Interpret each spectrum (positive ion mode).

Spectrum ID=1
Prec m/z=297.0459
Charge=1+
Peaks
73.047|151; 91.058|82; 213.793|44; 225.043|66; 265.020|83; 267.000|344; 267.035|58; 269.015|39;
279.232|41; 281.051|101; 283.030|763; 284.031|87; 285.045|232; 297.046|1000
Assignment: Candidate ion formulas, none certain: C12H14N2O3PS+ (score 0.47, explains 69%). The spectrum may be mixed. Elutes at 8.4 min. Energy setting: 40.

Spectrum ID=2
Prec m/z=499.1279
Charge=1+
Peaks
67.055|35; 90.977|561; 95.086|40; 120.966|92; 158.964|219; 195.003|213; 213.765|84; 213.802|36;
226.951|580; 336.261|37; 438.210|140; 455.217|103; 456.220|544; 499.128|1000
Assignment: Low-mass fragments fit 95.086 C7H11+, 67.055 C5H7+. The spectrum may be mixed. Elutes at 8.4 min. Energy setting: 40.

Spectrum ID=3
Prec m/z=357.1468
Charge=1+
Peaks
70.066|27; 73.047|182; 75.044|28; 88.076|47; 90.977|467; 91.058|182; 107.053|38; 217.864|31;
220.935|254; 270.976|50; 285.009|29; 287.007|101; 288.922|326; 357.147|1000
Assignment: Low-mass fragments fit 88.076 C4H10NO+, 75.044 C3H7O2+, 70.066 C4H8N+. Elutes at 8.4 min. Energy setting: 40.

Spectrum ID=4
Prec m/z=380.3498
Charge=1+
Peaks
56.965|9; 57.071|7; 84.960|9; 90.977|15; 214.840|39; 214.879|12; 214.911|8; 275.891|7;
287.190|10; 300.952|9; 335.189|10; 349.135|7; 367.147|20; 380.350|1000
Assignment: Composition C22H47NNaO2+; not identified further. This ion alone may not settle the call. Elutes at 8.4 min. Energy setting: 40.

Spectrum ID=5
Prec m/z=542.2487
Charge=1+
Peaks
67.055|221 C5H7+; 81.070|199 C6H9+; 86.097|177 C5H12N+; 95.086|171 C7H11+; 104.107|194 C5H14NO+; 120.966|178; 146.982|276 C2H5NaO4P+; 207.998|397 C3H8NNaO6P+;
214.029|333; 335.258|194 C21H35O3+; 437.205|339; 455.216|966 C21H37NaO7P+ (C3H5NO2 lost); 483.242|461; 542.247|1000 C24H42NNaO9P+ precursor
Assignment: Likely formula C24H42NO9P ([M+Na]+, ion C24H42NNaO9P+). Elutes at 8.4 min. Energy setting: 40.

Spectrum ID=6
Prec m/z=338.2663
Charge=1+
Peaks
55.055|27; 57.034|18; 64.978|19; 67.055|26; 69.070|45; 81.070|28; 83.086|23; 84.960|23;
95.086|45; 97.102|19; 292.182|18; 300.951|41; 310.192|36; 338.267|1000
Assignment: Low-mass fragments fit 97.102 C7H13+, 95.086 C7H11+, 83.086 C6H11+, 81.070 C6H9+, 69.070 C5H9+, 67.055 C5H7+, 57.034 C3H5O+, 55.055 C4H7+. Elutes at 8.4 min. Energy setting: 40.

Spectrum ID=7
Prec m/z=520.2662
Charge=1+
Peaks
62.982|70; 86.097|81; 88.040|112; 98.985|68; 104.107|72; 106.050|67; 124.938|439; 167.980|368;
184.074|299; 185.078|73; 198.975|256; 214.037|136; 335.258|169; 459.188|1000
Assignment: Ion formula probably C24H43NO9P+. Much of the strong signal is not assigned to this ion. The spectrum may be mixed. Elutes at 8.4 min. Energy setting: 40.

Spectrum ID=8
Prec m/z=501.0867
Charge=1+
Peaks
64.978|186 C2H2K+; 86.097|297 C5H12N+; 90.977|240; 148.995|184; 195.003|293; 213.768|742; 215.120|632; 215.144|1000;
215.167|212 C15H21N+•; 224.992|211; 300.957|557; 371.050|345; 457.223|433; 458.223|206
Assignment: Ion formula probably C23H21F3KN2O3S+. This ion alone may not settle the call. The spectrum may be mixed. Elutes at 8.5 min. Energy setting: 40.

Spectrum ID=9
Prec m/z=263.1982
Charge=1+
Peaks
64.978|511; 67.055|466 C5H7+; 81.070|618 C6H9+; 84.960|544; 93.070|205 C7H9+; 95.086|595 C7H11+; 100.076|174; 109.102|355 C8H13+;
121.101|140 C9H13+; 194.936|241; 216.951|361; 234.961|344; 245.227|289; 263.199|1000 C15H28NaO2+ precursor
Assignment: Ion formula probably C15H28NaO2+. The spectrum may be mixed. Elutes at 8.5 min. Energy setting: 40.

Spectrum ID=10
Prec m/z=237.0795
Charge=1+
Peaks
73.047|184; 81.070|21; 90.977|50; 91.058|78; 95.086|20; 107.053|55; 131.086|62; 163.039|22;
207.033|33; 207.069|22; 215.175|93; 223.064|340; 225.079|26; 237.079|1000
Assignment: Reads as siloxane background ion. Elutes at 8.5 min. Energy setting: 40.

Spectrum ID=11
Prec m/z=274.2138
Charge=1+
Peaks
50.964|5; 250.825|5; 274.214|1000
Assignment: Composition C16H29NNaO+; not identified further. This ion alone may not settle the call. Elutes at 8.5 min. Energy setting: 40.

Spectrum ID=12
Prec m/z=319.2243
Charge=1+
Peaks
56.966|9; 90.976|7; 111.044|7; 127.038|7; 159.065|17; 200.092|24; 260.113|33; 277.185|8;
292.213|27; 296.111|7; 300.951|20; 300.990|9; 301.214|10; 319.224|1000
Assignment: Composition C18H32NaO3+; not identified further. Possibly formed in the source. Elutes at 8.5 min. Energy setting: 40.

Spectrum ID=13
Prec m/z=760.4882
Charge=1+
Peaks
86.097|206 C5H12N+; 125.000|172; 184.073|1000
Assignment: Ion formula probably C41H72NNaO8P+. This scan alone may not settle the call. The spectrum may be mixed. Elutes at 8.5 min. Energy setting: 40.

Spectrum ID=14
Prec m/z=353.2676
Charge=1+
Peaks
67.055|481 C5H7+; 79.055|238 C6H7+; 81.070|551 C6H9+; 93.070|325 C7H9+; 95.086|467 C7H11+; 107.086|243 C8H11+; 109.101|264 C8H13+; 121.101|243 C9H13+;
214.938|382; 243.210|202 C18H27+; 261.221|859 C18H29O+ (C3H8O3 lost); 321.209|399; 339.221|765; 353.269|1000 C21H37O4+ precursor
Assignment: Likely formula C21H36O4 ([M+H]+, ion C21H37O4+). Elutes at 8.5 min. Energy setting: 40.

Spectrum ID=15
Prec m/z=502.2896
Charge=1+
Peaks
67.055|48 C5H7+; 71.073|73; 86.097|427 C5H12N+; 95.086|47 C7H11+; 104.107|1000 C5H14NO+; 125.000|70; 146.982|135 C2H5NaO4P+; 163.016|88;
213.898|111; 213.925|52; 300.975|41; 443.215|505; 502.293|281 C23H46NNaO7P+ precursor
Assignment: Likely formula C23H46NO7P ([M+Na]+, ion C23H46NNaO7P+). Elutes at 8.5 min. Energy setting: 40.

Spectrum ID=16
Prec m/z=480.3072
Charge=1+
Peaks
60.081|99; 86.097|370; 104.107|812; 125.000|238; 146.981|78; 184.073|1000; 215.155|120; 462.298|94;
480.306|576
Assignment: Low-mass fragments fit 104.107 C5H14NO+, 86.097 C5H12N+, 60.081 C3H10N+. Possible markers: 104.107 (choline). Elutes at 8.5 min. Energy setting: 40.

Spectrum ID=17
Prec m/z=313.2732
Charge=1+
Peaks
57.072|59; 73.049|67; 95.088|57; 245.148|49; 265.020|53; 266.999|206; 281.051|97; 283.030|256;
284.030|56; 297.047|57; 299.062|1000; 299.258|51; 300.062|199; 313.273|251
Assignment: Reads as siloxane background ion. The spectrum may be mixed. Elutes at 8.5 min. Energy setting: 40.

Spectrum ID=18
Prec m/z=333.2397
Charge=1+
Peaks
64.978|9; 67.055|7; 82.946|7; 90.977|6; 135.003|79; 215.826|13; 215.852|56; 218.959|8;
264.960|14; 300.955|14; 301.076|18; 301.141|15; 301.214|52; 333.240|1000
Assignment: Composition C19H34NaO3+; not identified further. This ion alone may not settle the call. Elutes at 8.5 min. Energy setting: 40.

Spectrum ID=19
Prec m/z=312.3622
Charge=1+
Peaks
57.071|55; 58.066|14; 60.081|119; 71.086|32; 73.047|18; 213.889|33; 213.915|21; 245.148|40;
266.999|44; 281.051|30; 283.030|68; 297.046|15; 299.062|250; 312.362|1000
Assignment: Low-mass fragments fit 71.086 C5H11+, 60.081 C3H10N+, 58.066 C3H8N+, 57.071 C4H9+. Elutes at 8.5 min. Energy setting: 40.

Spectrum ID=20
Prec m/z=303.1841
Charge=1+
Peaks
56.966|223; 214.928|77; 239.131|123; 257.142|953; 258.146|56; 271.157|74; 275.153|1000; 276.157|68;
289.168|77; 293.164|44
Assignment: Reads as metal adduct ion. Elutes at 8.5 min. Energy setting: 40.

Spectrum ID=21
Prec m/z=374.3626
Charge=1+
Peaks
56.050|68 C3H6N+; 57.071|48 C4H9+; 58.066|43 C3H8N+; 74.061|69 C3H8NO+; 88.076|269 C4H10NO+; 90.977|102; 97.065|35 C6H9O+; 109.065|40 C7H9O+;
118.087|63 C5H12NO2+; 122.081|44 C4H12NO3+; 245.150|32; 300.965|30; 326.342|286 C21H44NO+ (CH4O2 lost); 374.363|1000 C22H48NO3+ precursor
Assignment: Tentatively N,N-bis(2-hydroxyethyl)octadecan-1-amine oxide, CCCCCCCCCCCCCCCCCC[N+]([O-])(CCO)CCO or a related isomer (C22H47NO3, [M+H]+). Class: Organonitrogen compounds. Elutes at 8.5 min. Energy setting: 40.
Candidates for C22H47NO3 [M+H]+, with the chance of each: N,N-bis(2-hydroxyethyl)octadecan-1-amine oxide, CCCCCCCCCCCCCCCCCC[N+]([O-])(CCO)CCO 0.57; not listed 0.43

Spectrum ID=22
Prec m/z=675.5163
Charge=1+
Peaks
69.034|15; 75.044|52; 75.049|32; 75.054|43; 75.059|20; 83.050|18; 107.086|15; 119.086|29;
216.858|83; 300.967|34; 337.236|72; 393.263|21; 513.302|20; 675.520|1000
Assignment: Low-mass fragments fit 119.086 C9H11+, 107.086 C8H11+, 83.050 C5H7O+, 75.044 C3H7O2+, 69.034 C4H5O+. The spectrum may be mixed. Elutes at 8.5 min. Energy setting: 40.

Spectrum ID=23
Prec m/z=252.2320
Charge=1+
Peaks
55.055|201 C4H7+; 67.055|204 C5H7+; 69.071|304 C5H9+; 81.070|353 C6H9+; 83.086|186 C6H11+; 95.086|410 C7H11+; 97.102|135 C7H13+; 109.102|218 C8H13+;
123.117|138 C9H15+; 133.101|136 C10H13+; 137.132|156 C10H17+; 217.195|437 C16H25+ (H2O + NH3 lost); 235.206|539 C16H27O+ (NH3 lost); 252.232|1000 C16H30NO+ precursor
Assignment: Tentatively the lipid FA 16:2 amide (C16H29NO, [M+H]+). Elutes at 8.5 min. Energy setting: 40.

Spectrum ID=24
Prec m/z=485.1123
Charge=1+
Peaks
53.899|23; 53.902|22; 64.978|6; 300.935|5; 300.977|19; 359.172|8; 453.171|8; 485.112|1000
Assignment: Composition C23H21F3N2NaO3S+; not identified further. This ion alone may not settle the call. Elutes at 8.5 min. Energy setting: 40.

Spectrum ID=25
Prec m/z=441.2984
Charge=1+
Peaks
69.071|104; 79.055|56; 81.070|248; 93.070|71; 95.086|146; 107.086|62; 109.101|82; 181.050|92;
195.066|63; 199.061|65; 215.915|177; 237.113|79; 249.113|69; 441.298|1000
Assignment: Low-mass fragments fit 109.101 C8H13+, 107.086 C8H11+, 95.086 C7H11+, 93.070 C7H9+, 81.070 C6H9+, 79.055 C6H7+, 69.071 C5H9+. Elutes at 8.5 min. Energy setting: 40.

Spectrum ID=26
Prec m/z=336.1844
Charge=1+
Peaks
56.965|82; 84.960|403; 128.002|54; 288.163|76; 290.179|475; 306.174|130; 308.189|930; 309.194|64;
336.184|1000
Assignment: Reads as calcium adduct ion (CaC17H30NO3+). Elutes at 8.5 min. Energy setting: 40.

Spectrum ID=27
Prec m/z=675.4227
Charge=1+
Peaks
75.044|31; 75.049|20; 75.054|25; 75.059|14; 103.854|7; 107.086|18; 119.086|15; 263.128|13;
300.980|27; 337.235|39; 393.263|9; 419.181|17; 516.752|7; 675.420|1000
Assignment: Low-mass fragments fit 119.086 C9H11+, 107.086 C8H11+, 75.044 C3H7O2+. Elutes at 8.5 min. Energy setting: 40.

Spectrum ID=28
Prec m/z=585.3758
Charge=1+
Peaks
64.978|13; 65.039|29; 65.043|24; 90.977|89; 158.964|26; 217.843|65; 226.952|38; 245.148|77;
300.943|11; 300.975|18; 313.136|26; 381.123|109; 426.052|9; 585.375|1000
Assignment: Low-mass fragments fit 65.039 C5H5+. Elutes at 8.5 min. Energy setting: 40.

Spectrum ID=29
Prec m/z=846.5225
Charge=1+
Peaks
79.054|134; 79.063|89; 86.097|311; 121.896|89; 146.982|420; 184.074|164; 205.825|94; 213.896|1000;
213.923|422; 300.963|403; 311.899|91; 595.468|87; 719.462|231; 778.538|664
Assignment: Low-mass fragments fit 86.097 C5H12N+, 79.054 C6H7+. Elutes at 8.5 min. Energy setting: 40.

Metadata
Species: Triticum aestivum
Acquired on: Thermo Q Exactive HF-X Orbitrap
Sample: material: grain; extract: 80% methanol; strain: Zhengmai 7698; method: positive polarity, C18; cultivar: ZM7698; sample source: wheat grains
Project: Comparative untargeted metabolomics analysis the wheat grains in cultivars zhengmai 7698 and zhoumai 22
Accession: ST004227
